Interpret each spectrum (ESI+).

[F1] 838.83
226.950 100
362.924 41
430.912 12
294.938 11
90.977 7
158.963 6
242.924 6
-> Probably not a sample metabolite as such: salt cluster ion, C9H8O17F12P2Na7+. (p = 0.76). RT 2.5 min.

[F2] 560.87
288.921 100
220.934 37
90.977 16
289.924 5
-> Likely inorganic or metal-containing ion. (p = 0.80). RT 2.5 min.

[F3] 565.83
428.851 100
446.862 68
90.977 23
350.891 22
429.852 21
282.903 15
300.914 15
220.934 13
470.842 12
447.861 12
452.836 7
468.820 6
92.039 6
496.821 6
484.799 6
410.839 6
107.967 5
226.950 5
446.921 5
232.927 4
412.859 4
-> Likely inorganic or metal-containing ion. (p = 0.80). RT 2.1 min.

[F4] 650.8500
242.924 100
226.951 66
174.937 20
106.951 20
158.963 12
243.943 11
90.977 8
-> Likely inorganic or metal-containing ion. (p = 0.80). RT 2.5 min.

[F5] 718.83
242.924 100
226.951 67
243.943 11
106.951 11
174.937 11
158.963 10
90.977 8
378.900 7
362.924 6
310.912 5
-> Probably not a sample metabolite as such: salt cluster ion, C10H10O20Na10K+. (p = 0.83). RT 2.5 min.

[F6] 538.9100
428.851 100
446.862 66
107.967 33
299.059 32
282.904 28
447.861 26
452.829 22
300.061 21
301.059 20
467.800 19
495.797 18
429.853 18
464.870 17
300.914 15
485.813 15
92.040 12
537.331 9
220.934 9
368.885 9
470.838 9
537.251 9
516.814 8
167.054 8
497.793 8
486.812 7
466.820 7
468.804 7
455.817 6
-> Likely inorganic or metal-containing ion. (p = 0.80). RT 2.1 min.

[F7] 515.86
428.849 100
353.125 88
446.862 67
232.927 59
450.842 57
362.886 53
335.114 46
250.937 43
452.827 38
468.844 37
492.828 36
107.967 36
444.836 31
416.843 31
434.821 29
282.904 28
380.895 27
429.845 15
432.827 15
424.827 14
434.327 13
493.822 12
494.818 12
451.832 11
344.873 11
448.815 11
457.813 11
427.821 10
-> Likely inorganic or metal-containing ion. (p = 0.80). RT 2.1 min.

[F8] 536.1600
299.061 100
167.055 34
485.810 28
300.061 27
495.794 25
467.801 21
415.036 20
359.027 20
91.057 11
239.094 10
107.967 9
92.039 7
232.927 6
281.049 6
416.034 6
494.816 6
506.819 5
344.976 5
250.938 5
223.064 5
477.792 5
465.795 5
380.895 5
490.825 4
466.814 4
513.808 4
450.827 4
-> Likely siloxane background ion. (p = 0.95). RT 2.3 min.

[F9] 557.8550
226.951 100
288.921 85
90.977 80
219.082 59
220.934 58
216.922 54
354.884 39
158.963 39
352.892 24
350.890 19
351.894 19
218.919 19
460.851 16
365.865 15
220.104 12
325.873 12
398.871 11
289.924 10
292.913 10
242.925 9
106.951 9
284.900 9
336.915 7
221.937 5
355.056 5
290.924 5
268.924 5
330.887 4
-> Likely inorganic or metal-containing ion. (p = 0.80). RT 2.5 min.

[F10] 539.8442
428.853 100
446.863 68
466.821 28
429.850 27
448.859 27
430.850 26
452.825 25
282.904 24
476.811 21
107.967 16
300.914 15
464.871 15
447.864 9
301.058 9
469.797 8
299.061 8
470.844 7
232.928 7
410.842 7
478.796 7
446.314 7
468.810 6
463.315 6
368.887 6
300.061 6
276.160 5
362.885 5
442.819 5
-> Likely inorganic or metal-containing ion. (p = 0.80). RT 2.1 min.

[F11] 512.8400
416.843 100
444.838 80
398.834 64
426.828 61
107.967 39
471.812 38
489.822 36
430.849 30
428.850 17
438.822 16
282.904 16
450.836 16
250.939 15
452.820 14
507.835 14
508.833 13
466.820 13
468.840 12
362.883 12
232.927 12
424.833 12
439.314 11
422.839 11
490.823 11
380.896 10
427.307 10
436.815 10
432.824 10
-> Likely inorganic or metal-containing ion. (p = 0.80). RT 2.1 min.

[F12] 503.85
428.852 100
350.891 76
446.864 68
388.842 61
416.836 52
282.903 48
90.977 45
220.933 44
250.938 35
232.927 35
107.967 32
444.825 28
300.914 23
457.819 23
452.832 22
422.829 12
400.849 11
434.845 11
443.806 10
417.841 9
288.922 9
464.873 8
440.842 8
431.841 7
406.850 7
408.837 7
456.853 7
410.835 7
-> Likely inorganic or metal-containing ion. (p = 0.80). RT 2.2 min.

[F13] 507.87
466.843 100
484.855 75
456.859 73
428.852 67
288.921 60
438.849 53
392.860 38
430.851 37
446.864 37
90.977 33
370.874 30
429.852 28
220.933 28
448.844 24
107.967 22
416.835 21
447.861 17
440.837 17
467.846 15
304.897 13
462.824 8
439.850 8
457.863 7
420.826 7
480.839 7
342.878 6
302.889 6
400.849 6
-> Likely inorganic or metal-containing ion. (p = 0.80). RT 2.4 min.

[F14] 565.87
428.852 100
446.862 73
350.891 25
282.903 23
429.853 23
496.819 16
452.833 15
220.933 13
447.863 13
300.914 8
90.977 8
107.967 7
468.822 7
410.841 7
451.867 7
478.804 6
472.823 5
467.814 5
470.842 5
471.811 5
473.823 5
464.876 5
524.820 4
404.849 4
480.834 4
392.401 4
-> Likely inorganic or metal-containing ion. (p = 0.80). RT 2.1 min.

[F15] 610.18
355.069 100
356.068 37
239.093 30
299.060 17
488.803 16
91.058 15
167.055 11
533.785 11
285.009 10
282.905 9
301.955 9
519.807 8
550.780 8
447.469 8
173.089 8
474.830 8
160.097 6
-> Likely siloxane background ion. (p = 0.95). RT 2.2 min.

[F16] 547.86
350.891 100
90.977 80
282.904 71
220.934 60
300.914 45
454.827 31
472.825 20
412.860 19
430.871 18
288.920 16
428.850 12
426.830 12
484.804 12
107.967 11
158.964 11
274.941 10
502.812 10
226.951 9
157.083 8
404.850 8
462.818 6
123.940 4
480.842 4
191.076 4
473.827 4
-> Likely inorganic or metal-containing ion. (p = 0.80). RT 2.4 min.

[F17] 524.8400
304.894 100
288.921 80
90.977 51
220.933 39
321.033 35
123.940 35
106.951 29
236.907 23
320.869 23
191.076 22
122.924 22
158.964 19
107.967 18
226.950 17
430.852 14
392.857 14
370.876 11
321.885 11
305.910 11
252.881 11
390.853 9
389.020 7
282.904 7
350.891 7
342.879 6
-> Likely inorganic or metal-containing ion. (p = 0.65). RT 2.5 min.

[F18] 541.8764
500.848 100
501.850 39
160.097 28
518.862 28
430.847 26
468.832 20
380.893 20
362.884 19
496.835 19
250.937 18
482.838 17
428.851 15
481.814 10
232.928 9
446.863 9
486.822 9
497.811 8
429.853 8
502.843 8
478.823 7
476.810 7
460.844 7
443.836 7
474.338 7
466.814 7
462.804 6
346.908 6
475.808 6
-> Likely inorganic or metal-containing ion. (p = 0.65). RT 2.3 min.

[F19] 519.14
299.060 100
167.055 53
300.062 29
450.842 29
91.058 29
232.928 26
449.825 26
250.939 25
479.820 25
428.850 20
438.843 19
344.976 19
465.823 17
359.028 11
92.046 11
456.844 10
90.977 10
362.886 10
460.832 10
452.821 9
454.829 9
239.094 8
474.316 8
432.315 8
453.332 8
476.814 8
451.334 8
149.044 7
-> Likely siloxane background ion. This scan alone may not settle the call. (p = 0.93). RT 2.3 min.

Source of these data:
Organism or sample type: Nostoc punctiforme
MS platform: Q Exactive
Preparation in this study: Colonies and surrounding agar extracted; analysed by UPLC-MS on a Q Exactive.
Extract: colony and surrounding agar
Strain: ATCC 29133 (PCC 73102)
Genotype: pks2 knockout
Data set: Nostoc punctiforme ATCC 29133
